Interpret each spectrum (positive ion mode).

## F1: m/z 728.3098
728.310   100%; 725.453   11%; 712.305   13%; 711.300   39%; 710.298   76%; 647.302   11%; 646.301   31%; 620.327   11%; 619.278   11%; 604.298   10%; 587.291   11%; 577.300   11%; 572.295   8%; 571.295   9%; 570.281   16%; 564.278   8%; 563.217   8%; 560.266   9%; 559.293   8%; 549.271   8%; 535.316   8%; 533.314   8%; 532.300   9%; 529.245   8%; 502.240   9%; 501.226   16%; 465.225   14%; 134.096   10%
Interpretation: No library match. No formula scored well. Precursor loses H2O to 710.298, C2H8NO4P to 587.291. By mass alone: 134.096 C9H12N+. RT = 408 s

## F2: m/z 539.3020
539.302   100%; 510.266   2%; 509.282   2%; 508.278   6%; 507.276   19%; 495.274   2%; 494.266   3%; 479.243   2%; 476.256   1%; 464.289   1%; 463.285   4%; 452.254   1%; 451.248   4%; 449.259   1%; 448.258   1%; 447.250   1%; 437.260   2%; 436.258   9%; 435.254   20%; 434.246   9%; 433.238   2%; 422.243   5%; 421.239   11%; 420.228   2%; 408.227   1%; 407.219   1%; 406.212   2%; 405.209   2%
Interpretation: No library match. Formula candidates: C32H43O7+, score 0.35. Precursor loses CH4O to 507.276. RT = 409 s

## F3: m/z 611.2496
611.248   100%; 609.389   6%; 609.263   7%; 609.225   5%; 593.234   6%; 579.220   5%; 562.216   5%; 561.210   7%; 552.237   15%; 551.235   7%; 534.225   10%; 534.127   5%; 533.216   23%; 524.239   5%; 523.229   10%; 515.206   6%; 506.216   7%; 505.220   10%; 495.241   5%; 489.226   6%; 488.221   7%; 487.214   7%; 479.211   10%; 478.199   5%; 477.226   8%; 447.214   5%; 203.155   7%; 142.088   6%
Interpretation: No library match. No formula scored well. Precursor loses CH4O to 579.220. RT = 406 s

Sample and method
Sample origin: Cyanobacteria
Instrument: maXis
Dataset: Cyanobacteria Plate 32 33 34
Keywords: cyanobacterial extracts
Accession: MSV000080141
